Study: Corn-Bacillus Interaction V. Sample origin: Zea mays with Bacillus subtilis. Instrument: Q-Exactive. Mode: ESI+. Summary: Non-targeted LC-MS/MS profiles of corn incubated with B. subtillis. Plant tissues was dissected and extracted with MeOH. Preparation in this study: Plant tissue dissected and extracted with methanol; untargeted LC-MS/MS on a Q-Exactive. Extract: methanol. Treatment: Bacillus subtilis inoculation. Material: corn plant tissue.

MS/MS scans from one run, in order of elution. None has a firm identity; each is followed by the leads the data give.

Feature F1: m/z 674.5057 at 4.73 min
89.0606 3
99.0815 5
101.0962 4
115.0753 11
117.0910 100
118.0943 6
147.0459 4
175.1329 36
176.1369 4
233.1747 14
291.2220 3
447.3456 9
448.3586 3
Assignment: [M+NH4]+ of C33H68O12, probably PPG (11), CC(O)COC(C)COC(C)COC(C)COC(C)COC(C)COC(C)COC(C)COC(C)COC(C)COC(C)CO. Likely class: Organooxygen compounds. (p = 0.71).
Chance of each structure for C33H68O12 [M+NH4]+: PPG (11), CC(O)COC(C)COC(C)COC(C)COC(C)COC(C)COC(C)COC(C)COC(C)COC(C)COC(C)CO: 71%; something else: 29%
Assigned peaks: 101.0962: C6H13O+; 115.0753: C6H11O2+; 117.0910: C6H13O2+; 175.1329: C9H19O3+; 233.1747: C12H25O4+

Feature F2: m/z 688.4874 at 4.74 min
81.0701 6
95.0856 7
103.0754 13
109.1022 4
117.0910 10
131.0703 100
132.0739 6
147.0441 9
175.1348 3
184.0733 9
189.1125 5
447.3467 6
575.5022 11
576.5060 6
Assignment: Likely formula C33H66O13 ([M+NH4]+, ion C33H70NO13+). This scan alone may not settle the call. (p = 0.80).
Chance of each structure for C33H66O13 [M+NH4]+: CC(O)COC(C)COC(C)COC(C)COC(C)COC(C)COC(C)COC(C)COC(C)COC(C)COC(C)C(=O)O (in silico): 10%; CC(O)COC(C)COC(C)COC(C)COC(C)COC(C)COC(C)COC(C)COC(C)COC(C)COCCC(=O)O: 5%; something else: 85%
Assigned peaks: 81.0701: C6H9+; 95.0856: C7H11+; 103.0754: C5H11O2+; 117.0910: C6H13O2+; 131.0703: C6H11O3+; 147.0441: C9H7O2+; 189.1125: C9H17O4+

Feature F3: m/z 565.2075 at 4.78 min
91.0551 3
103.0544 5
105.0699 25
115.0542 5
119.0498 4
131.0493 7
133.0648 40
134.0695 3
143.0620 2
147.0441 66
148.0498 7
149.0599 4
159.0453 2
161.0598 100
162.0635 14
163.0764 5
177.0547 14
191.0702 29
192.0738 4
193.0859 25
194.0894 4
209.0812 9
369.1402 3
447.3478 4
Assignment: Best ion formula, uncertain: C31H33O10+. (p = 0.82).
Chance of each structure: COc1cc(C(O)C(C)Oc2c(OC)cc(C=CCOC(=O)C=Cc3ccc(O)cc3)cc2OC)cc2c1OCO2 as [M+H]+ (in silico): 8%; COc1cc(C(O)C(COC(=O)C=Cc2ccc(O)cc2)Oc2c(OC)cc(C=CCO)cc2OC)cc(OC)c1O as [M+H-H2O]+ (in silico): 3%; something else: 89%
Assigned peaks: 103.0544: C8H7+; 105.0699: C8H9+; 115.0542: C9H7+; 131.0493: C9H7O+; 133.0648: C9H9O+; 147.0441: C9H7O2+; 149.0599: C9H9O2+; 161.0598: C10H9O2+; 177.0547: C10H9O3+; 191.0702: C11H11O3+; 193.0859: C11H13O3+; 209.0812: C11H13O4+

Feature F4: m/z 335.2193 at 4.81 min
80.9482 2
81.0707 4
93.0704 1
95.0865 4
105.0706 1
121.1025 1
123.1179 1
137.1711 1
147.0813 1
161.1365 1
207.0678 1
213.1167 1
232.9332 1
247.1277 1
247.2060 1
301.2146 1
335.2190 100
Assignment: Likely formula C18H32O4 ([M+Na]+, ion C18H32NaO4+). This scan alone may not settle the call. (p = 0.85).
Assigned peaks: 81.0707: C6H9+; 93.0704: C7H9+; 95.0865: C7H11+; 105.0706: C8H9+; 147.0813: C10H11O+; 247.2060: C17H27O+ (loss of CH5NaO3); 335.2190: C18H32NaO4+ precursor

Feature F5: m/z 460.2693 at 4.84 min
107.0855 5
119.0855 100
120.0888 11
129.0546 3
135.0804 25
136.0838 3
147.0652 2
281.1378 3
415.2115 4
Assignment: Likely formula C26H34O6 ([M+NH4]+, ion C26H38NO6+). This scan alone may not settle the call. (p = 0.71).
Assigned peaks: 107.0855: C8H11+; 119.0855: C9H11+; 135.0804: C9H11O+; 415.2115: C24H31O6+ (loss of C2H7N)

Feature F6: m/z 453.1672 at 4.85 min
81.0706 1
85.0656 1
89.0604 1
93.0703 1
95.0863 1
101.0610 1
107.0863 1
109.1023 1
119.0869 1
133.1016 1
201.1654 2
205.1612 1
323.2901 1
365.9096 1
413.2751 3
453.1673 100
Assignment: Best ion formula, uncertain: C24H30KO6+. This scan alone may not settle the call.

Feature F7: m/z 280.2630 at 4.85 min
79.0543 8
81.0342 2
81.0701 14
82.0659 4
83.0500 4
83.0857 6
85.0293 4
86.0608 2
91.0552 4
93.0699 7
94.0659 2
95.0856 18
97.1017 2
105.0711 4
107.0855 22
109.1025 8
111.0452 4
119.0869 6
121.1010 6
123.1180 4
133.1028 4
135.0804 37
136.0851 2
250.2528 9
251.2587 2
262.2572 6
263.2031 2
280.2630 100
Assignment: Best ion formula, uncertain: C18H34NO+. Another ion of the same compound would help confirm this. (p = 0.87).
Assigned peaks: 79.0543: C6H7+; 81.0342: C5H5O+; 81.0701: C6H9+; 82.0659: C5H8N+; 83.0500: C5H7O+; 83.0857: C6H11+; 86.0608: C4H8NO+; 91.0552: C7H7+; 93.0699: C7H9+; 94.0659: C6H8N+; 95.0856: C7H11+; 97.1017: C7H13+; 107.0855: C8H11+; 121.1010: C9H13+; 135.0804: C9H11O+; 250.2528: C17H32N+ (loss of CH2O); 280.2630: C18H34NO+ precursor

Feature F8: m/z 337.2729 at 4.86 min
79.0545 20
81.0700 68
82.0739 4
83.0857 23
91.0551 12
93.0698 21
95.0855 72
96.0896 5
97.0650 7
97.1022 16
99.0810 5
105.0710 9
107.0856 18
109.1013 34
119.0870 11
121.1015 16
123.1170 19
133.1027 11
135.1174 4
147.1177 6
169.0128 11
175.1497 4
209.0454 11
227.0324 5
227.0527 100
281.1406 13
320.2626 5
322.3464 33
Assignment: Low-mass fragments fit 147.1177 C11H15+, 123.1170 C9H15+, 121.1015 C9H13+, 109.1013 C8H13+, 107.0856 C8H11+, 97.0650 C6H9O+, 95.0855 C7H11+, 93.0698 C7H9+, 91.0551 C7H7+, 83.0857 C6H11+, 81.0700 C6H9+, 79.0545 C6H7+. Formula: undetermined. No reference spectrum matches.

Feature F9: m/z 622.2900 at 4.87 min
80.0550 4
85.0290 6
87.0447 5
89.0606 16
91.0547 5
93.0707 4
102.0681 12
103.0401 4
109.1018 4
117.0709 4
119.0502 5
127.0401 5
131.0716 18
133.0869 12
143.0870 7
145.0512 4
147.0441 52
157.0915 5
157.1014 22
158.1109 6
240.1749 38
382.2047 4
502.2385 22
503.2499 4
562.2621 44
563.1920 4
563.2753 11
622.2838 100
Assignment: Low-mass fragments fit 157.1014 C12H13+, 109.1018 C8H13+, 93.0707 C7H9+, 91.0547 C7H7+, 87.0447 C4H7O2+, 85.0290 C4H5O2+. Formula: undetermined. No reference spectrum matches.

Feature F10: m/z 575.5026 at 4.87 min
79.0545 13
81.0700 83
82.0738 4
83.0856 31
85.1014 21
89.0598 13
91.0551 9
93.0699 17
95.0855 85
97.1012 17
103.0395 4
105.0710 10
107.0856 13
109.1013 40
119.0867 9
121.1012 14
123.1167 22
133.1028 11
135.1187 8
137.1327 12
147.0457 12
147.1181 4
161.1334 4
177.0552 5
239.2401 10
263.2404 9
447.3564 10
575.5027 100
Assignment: Best ion formula, uncertain: C37H67O4+. The call may need more than this one scan. (p = 0.63).
Assigned peaks: 79.0545: C6H7+; 81.0700: C6H9+; 83.0856: C6H11+; 85.1014: C6H13+; 91.0551: C7H7+; 93.0699: C7H9+; 95.0855: C7H11+; 97.1012: C7H13+; 103.0395: C4H7O3+; 107.0856: C8H11+; 109.1013: C8H13+; 121.1012: C9H13+; 123.1167: C9H15+; 137.1327: C10H17+; 161.1334: C12H17+; 177.0552: C10H9O3+; 575.5027: C37H67O4+ precursor

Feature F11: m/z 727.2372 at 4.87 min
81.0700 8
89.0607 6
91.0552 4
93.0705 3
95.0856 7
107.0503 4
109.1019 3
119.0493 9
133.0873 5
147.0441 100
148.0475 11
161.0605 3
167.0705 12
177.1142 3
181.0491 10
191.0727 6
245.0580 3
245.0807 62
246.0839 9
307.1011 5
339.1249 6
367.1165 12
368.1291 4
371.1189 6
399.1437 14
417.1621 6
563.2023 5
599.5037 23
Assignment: Likely formula C40H38O13 ([M+H]+, ion C40H39O13+). (p = 0.73).
Chance of each structure for C40H38O13 [M+H]+: COc1cc(C2OC(c3cc(OC)c(O)c(OC)c3)C(COC(=O)C=Cc3ccc(O)cc3)C2COC(=O)C=Cc2ccc(O)cc2)cc(C=O)c1O: 10%; something else: 90%
Assigned peaks: 81.0700: C6H9+; 89.0607: C4H9O2+; 95.0856: C7H11+; 119.0493: C8H7O+; 147.0441: C9H7O2+; 167.0705: C9H11O3+; 181.0491: C9H9O4+; 245.0807: C14H13O4+; 307.1011: C12H19O9+; 367.1165: C21H19O6+; 371.1189: C13H23O12+; 399.1437: C22H23O7+

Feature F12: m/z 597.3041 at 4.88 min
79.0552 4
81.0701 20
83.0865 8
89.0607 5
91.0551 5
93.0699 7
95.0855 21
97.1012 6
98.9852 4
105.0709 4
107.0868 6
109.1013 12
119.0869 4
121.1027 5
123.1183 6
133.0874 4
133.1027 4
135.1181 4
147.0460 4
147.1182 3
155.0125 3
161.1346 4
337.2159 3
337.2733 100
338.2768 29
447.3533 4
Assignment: A weak lead: LPI 18:2, C27H49O12P, [M+H]+. This scan alone may not settle the call. (p = 0.55).
Assigned peaks: 79.0552: C6H7+; 81.0701: C6H9+; 83.0865: C6H11+; 89.0607: C4H9O2+; 91.0551: C7H7+; 93.0699: C7H9+; 95.0855: C7H11+; 97.1012: C7H13+; 109.1013: C8H13+; 337.2733: C21H37O3+

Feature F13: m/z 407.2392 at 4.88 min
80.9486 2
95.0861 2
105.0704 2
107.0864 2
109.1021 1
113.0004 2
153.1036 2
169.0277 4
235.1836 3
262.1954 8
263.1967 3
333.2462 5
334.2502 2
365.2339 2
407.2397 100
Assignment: Best ion formula, uncertain: C21H36NaO6+. This scan alone may not settle the call.

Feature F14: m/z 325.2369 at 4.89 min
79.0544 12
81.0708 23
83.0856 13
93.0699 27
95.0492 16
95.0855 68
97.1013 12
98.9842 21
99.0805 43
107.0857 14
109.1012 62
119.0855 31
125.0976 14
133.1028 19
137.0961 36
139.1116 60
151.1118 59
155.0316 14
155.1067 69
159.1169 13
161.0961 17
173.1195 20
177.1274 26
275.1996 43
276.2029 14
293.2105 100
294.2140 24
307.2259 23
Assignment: A weak lead: FA 18:3;O2 methyl ester, C19H32O4, [M+H]+. (p = 0.51).
Assigned peaks: 79.0544: C6H7+; 81.0708: C6H9+; 83.0856: C6H11+; 93.0699: C7H9+; 95.0492: C6H7O+; 95.0855: C7H11+; 97.1013: C7H13+; 99.0805: C6H11O+; 107.0857: C8H11+; 109.1012: C8H13+; 119.0855: C9H11+; 137.0961: C9H13O+; 139.1116: C9H15O+; 151.1118: C10H15O+; 155.1067: C9H15O2+; 159.1169: C12H15+; 161.0961: C11H13O+; 177.1274: C12H17O+; 275.1996: C18H27O2+ (loss of CH6O2); 293.2105: C18H29O3+ (loss of CH4O); 307.2259: C19H31O3+ (loss of H2O)

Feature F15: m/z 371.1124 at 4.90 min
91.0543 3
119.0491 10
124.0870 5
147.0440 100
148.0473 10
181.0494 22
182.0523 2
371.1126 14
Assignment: Likely formula C20H18O7 ([M+H]+, ion C20H19O7+). (p = 0.75).
Chance of each structure for C20H18O7 [M+H]+: COc1cc(C=CC(=O)OC(=O)C=Cc2ccc(O)cc2)cc(OC)c1O: 11%; COc1cc(C=CC(=O)Oc2ccc(C=CC(=O)O)cc2)cc(OC)c1O (in silico): 5%; COc1cc(C=CC(=O)O)cc(OC)c1OC(=O)C=Cc1ccc(O)cc1 (in silico): 3%; something else: 81%
Assigned peaks: 119.0491: C8H7O+; 147.0440: C9H7O2+; 181.0494: C9H9O4+; 371.1126: C20H19O7+ precursor
